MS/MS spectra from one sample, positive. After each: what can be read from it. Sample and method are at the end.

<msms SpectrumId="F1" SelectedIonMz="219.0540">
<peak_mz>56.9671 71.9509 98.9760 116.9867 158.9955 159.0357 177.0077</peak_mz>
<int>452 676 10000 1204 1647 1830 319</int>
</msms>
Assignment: Likely metal adduct ion. Confidence 0.60. Eluted at 5.0 min.

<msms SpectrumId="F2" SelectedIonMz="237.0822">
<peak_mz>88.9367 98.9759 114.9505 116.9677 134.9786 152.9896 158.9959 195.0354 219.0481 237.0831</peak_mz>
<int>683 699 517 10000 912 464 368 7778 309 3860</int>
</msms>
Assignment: Likely calcium adduct ion: CaC8H21O3S+. Confidence 0.93. Eluted at 5.1 min.

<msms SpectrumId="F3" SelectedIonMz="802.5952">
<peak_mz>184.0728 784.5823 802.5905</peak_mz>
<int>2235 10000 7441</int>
<ion>"C5H15NO4P+" "C44H83NO8P+" "precursor"</ion>
</msms>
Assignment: A weak lead: PC 36:2;O, C44H84NO9P, [M+H]+. This scan alone may not settle the call. Confidence 0.71. Eluted at 5.1 min.

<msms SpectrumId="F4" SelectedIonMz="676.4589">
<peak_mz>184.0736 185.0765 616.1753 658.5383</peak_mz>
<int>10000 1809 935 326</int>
<ion>"C5H15NO4P+" "" "" ""</ion>
</msms>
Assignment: Likely formula C35H66NO9P ([M+H]+, ion C35H67NO9P+). Class: Glycerophospholipids. Confidence 0.85. Eluted at 5.1 min.

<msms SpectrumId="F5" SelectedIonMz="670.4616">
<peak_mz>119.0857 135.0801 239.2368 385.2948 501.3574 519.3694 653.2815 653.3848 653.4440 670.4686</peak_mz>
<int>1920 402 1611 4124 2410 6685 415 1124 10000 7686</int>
<ion>"C9H11+" "C9H11O+" "C16H31O+" "C22H41O5+" "C31H49O5+" "C31H51O6+" "" "" "C40H61O7+" "precursor"</ion>
</msms>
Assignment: Best ion formula, uncertain: C40H64NO7+. Confidence 0.62. Eluted at 5.2 min.

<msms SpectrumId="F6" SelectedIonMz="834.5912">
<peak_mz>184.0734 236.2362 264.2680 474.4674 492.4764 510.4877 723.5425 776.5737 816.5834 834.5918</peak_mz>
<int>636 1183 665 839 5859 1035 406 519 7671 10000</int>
<ion>"" "C16H30N+" "C18H34N+" "C32H60NO+" "C32H62NO2+" "C32H64NO3+" "C42H75O9+" "" "C44H82NO12+" "precursor"</ion>
</msms>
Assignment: A weak lead: Hex2Cer 32:1;O2, C44H83NO13, [M+H]+. Confidence 0.57. Eluted at 5.3 min.

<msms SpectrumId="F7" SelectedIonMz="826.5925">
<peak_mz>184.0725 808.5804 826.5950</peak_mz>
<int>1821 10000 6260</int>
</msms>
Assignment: Best ion formula, uncertain: C46H85NO9P+. This scan alone may not settle the call. Eluted at 5.3 min.

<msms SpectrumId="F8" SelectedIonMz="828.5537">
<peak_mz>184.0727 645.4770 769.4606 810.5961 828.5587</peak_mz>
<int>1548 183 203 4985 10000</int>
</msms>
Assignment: Best ion formula, uncertain: C48H79NO8P+. Eluted at 5.4 min.

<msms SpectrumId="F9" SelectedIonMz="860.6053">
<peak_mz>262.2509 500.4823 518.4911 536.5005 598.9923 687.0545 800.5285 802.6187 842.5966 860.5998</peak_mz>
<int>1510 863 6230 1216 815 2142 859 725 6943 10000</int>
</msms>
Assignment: Neutral losses: H2O to 842.5966, C12H20O10 to 536.5005. Eluted at 5.4 min.

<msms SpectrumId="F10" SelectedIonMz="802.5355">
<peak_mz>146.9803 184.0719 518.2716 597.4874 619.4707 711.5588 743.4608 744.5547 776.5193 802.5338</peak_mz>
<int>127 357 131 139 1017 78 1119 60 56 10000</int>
<ion>"" "" "" "" "" "" "C41H69NaO8P+" "" "" "precursor"</ion>
</msms>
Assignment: Likely the lipid PC 36:5 (C44H78NO8P, [M+Na]+). Confidence 0.85. Eluted at 5.5 min.

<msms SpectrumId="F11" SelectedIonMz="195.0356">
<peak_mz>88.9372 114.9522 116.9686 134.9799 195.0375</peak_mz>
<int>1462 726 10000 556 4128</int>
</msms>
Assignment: Likely inorganic or metal-containing ion. Confidence 0.80. Eluted at 5.5 min.

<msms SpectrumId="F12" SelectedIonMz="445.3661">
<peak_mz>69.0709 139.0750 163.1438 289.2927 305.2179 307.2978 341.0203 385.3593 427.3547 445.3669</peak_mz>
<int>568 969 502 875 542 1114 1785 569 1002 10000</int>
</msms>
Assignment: Best ion formula, uncertain: C29H49O3+. This scan alone may not settle the call. Eluted at 5.6 min.

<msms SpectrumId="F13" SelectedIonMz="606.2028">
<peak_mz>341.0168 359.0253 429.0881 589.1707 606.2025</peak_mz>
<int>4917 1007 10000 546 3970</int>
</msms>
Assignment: Likely siloxane background ion. Confidence 0.95. Eluted at 5.6 min.

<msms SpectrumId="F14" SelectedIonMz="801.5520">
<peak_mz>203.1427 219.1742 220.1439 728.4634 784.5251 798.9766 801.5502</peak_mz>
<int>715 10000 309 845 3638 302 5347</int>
<ion>"C14H19O+" "C15H23O+" "" "C44H62N3O6+" "C48H70N3O6+" "" "precursor"</ion>
</msms>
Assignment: [M+NH4]+ of C48H69N3O6; best candidate, uncertain: Irganox 3114, CC(C)(C)c1cc(Cn2c(=O)n(Cc3cc(C(C)(C)C)c(O)c(C(C)(C)C)c3)c(=O)n(Cc3cc(C(C)(C)C)c(O)c(C(C)(C)C)c3)c2=O)cc(C(C)(C)C)c1O. Class: Benzene and substituted derivatives. Confidence 0.66. Eluted at 5.7 min.
Possible structures for C48H69N3O6 [M+NH4]+ (probability): Irganox 3114, CC(C)(C)c1cc(Cn2c(=O)n(Cc3cc(C(C)(C)C)c(O)c(C(C)(C)C)c3)c(=O)n(Cc3cc(C(C)(C)C)c(O)c(C(C)(C)C)c3)c2=O)cc(C(C)(C)C)c1O 0.66; something else 0.34

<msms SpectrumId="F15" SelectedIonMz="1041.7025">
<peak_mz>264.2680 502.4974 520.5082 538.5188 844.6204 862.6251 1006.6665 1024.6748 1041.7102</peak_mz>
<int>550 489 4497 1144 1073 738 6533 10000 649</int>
<ion>"C18H34N+" "C34H64NO+" "" "" "C46H86NO12+" "C46H88NO13+" "C52H96NO17+" "C52H98NO18+" "precursor"</ion>
</msms>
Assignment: Likely formula C52H97NO18 ([M+NH4]+, ion C52H101N2O18+). Class: Sphingolipids. Confidence 0.98. Eluted at 5.7 min.
Possible structures for C52H97NO18 [M+NH4]+ (probability): CCCCCCCCCCCCCC=CC(O)C(COC1OC(CO)C(OC2OC(CO)C(OC3OC(CO)C(O)C(O)C3O)C(O)C2O)C(O)C1O)NC(=O)CCCCCCCCCCCCCCC 0.30; iGb3Cer d18:0/16:1, CCCCCCCCCC=CCCCCC(=O)NC(COC1OC(CO)C(OC2OC(CO)C(O)C(OC3OC(CO)C(O)C(O)C3O)C2O)C(O)C1O)C(O)CCCCCCCCCCCCCCC 0.09; CCCCCCCCCCCCCC=CC(O)C(COC1OC(COC2OC(COC3OC(CO)C(O)C(O)C3O)C(O)C(O)C2O)C(O)C(O)C1O)NC(=O)CCCCCCCCCCCCCCC 0.06; CCCCCCCCCCC=CCCCCCCCCCCCC(=O)NC(COC1OC(CO)C(OC2OC(CO)C(OC3OC(CO)C(O)C(O)C3O)C(O)C2O)C(O)C1O)C(O)CCCCCCC 0.03; something else 0.52

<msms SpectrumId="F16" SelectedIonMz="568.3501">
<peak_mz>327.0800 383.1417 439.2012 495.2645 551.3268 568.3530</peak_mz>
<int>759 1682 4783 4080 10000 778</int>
<ion>"C18H16O4P+" "C22H24O4P+" "C26H32O4P+" "C30H40O4P+" "C34H48O4P+" "precursor"</ion>
</msms>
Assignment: Likely formula C34H47O4P ([M+NH4]+, ion C34H51NO4P+). Confidence 0.90. Eluted at 5.7 min.
Possible structures for C34H47O4P [M+NH4]+ (probability): bis(2,4-ditert-butylphenyl) phenyl phosphate, CC(C)(C)c1ccc(OP(=O)(Oc2ccccc2)Oc2ccc(C(C)(C)C)cc2C(C)(C)C)c(C(C)(C)C)c1 0.22; CC(C)(C)c1ccc(OP(=O)(Oc2ccc(C(C)(C)C)cc2)Oc2ccc(C(C)(C)C)cc2C(C)(C)C)cc1 (in silico) 0.12; something else 0.66

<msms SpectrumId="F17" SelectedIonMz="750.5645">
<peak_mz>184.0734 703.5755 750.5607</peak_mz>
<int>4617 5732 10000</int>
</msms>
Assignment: Best ion formula, uncertain: C40H81NO9P+. Eluted at 5.8 min.

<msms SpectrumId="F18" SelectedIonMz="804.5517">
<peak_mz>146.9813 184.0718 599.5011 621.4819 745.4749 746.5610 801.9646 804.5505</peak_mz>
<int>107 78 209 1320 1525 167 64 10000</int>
<ion>"C2H5NaO4P+" "" "" "" "C41H71NaO8P+" "" "" "precursor"</ion>
</msms>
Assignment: Likely formula C44H80NO8P ([M+Na]+, ion C44H80NNaO8P+). Class: Glycerophospholipids. Confidence 0.74. Eluted at 6.0 min.

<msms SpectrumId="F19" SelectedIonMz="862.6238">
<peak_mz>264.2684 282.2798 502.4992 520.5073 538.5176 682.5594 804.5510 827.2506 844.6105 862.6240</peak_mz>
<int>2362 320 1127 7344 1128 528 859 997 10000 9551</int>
<ion>"C18H34N+" "" "C34H64NO+" "C34H66NO2+" "C34H68NO3+" "C40H76NO7+" "C42H78NO13+" "" "C46H86NO12+" "precursor"</ion>
</msms>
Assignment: A weak lead: Hex2Cer 34:1;O2, C46H87NO13, [M+H]+. Confidence 0.67. Eluted at 6.0 min.

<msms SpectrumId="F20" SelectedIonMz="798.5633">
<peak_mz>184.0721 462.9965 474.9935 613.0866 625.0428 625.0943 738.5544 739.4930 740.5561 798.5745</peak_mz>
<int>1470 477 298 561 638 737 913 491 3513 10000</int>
<ion>"C9H12O4+•" "" "" "" "" "" "" "C41H72O9P+" "C42H79NO7P+" "precursor"</ion>
</msms>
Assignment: Best ion formula, uncertain: C44H81NO9P+. Class: Glycerophospholipids. Confidence 0.66. Eluted at 6.0 min.

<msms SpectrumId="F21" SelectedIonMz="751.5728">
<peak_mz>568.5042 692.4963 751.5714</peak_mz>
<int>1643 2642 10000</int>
<ion>"" "C38H72NNaO6P+" "precursor"</ion>
</msms>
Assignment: Likely formula C41H81N2O6P ([M+Na]+, ion C41H81N2NaO6P+). Class: Sphingolipids. Confidence 0.84. Eluted at 6.0 min.

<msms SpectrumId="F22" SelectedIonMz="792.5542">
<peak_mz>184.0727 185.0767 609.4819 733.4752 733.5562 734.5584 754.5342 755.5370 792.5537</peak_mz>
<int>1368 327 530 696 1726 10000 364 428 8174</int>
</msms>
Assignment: Best ion formula, uncertain: C45H79NO8P+. Eluted at 6.0 min.

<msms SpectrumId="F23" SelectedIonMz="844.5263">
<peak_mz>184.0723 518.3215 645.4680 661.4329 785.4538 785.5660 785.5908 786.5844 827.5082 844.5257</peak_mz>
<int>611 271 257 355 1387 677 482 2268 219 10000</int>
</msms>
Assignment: Best ion formula, uncertain: C46H80KNO8P+. Another ion of the same compound would help confirm this. Eluted at 6.1 min.

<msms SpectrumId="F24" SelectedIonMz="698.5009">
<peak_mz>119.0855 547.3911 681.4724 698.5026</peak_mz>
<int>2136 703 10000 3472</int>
<ion>"C9H11+" "" "C42H65O7+" "precursor"</ion>
</msms>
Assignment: Best ion formula, uncertain: C42H68NO7+. Confidence 0.58. Eluted at 6.2 min.
Possible structures for C42H64O7 [M+NH4]+ (probability): CCCCCCCCCCCCCCCCCC(=O)OCC(O)C1OC(c2ccc(C)c(C)c2)OC2COC(c3ccc(C)c(C)c3)OC21 0.14; something else 0.86

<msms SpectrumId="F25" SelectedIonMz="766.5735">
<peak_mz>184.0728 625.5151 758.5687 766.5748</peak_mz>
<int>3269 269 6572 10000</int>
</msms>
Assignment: Best ion formula, uncertain: C44H81NO7P+. Eluted at 6.2 min.

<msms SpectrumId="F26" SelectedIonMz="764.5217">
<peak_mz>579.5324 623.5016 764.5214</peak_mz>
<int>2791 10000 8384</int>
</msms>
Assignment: The ion is C43H75NO8P+. Eluted at 6.3 min.

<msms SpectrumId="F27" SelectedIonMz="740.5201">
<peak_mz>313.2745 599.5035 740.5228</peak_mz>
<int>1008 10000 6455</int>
<ion>"C19H37O3+" "C39H67O4+" "precursor"</ion>
</msms>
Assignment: Best ion formula, uncertain: C41H75NO8P+. Class: Glycerophospholipids. Confidence 0.90. Eluted at 6.4 min.

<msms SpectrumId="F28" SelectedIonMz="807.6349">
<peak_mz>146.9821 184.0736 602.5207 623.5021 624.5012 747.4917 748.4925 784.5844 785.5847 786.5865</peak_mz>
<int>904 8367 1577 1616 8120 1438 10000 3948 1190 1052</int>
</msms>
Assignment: Best ion formula, uncertain: C47H88N2O6P+. This scan alone may not settle the call. Eluted at 6.5 min.

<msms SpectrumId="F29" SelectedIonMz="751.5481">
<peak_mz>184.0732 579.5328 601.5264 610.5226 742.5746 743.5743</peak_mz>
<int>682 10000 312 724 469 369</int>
<ion>"" "C37H71O4+" "" "" "" ""</ion>
</msms>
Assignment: The ion is C40H80O10P+. Class: Glycerophospholipids. This scan alone may not settle the call. Confidence 0.96. Eluted at 6.5 min.

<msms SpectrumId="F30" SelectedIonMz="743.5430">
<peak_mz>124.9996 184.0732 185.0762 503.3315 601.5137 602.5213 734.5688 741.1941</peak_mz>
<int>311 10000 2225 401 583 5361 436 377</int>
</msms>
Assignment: Best ion formula, uncertain: C41H77NO8P+. The selected precursor is its M+1 isotope peak. Confidence 0.62. Eluted at 6.5 min.

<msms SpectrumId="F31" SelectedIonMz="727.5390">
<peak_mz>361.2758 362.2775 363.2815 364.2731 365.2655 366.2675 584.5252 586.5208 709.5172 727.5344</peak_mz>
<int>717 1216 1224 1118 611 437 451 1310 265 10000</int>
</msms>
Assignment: Possibly a dimer of the ion at 364.2731. Neutral losses: C2H8NO4P to 586.5208. Eluted at 6.7 min.

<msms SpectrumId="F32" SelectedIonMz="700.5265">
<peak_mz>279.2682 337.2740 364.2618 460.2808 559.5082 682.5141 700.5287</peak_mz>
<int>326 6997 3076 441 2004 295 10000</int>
<ion>"C19H35O+" "C21H37O3+" "" "C23H43NO6P+" "C37H67O3+" "C39H73NO6P+" "precursor"</ion>
</msms>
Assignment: A weak lead: PE O-34:3, C39H74NO7P, [M+H]+. Confidence 0.58. Eluted at 6.7 min.

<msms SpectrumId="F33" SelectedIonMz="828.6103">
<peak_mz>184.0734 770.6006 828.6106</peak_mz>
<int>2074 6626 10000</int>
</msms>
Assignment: Best ion formula, uncertain: C46H87NO9P+. Another ion of the same compound would help confirm this. Eluted at 6.8 min.

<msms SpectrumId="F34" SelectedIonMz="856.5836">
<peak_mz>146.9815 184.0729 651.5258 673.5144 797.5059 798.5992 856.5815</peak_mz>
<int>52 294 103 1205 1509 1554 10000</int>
<ion>"" "" "" "" "C45H75NaO8P+" "" "precursor"</ion>
</msms>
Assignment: The ion is C48H84NNaO8P+. Class: Glycerophospholipids. Confidence 0.91. Eluted at 6.8 min.

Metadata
Run type: pooled QC
Method: positive ion mode
Study: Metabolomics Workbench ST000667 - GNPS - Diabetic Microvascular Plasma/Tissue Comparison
